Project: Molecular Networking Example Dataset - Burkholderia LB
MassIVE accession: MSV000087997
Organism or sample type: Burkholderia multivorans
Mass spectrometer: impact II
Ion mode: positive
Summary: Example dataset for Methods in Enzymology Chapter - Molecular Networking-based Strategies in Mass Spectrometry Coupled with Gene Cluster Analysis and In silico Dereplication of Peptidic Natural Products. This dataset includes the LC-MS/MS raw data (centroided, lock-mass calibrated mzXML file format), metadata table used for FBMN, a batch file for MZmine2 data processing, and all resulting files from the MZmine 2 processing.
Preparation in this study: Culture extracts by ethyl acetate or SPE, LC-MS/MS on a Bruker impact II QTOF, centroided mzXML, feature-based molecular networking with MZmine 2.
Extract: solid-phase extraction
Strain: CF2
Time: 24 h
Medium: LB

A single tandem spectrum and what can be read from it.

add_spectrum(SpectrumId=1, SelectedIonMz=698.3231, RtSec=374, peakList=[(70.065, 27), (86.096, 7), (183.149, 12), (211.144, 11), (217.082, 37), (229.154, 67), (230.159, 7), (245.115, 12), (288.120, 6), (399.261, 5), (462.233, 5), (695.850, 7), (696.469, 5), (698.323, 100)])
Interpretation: Low-mass fragments fit 86.096 C5H12N+, 70.065 C4H8N+. Possible markers: 70.065 (proline immonium).
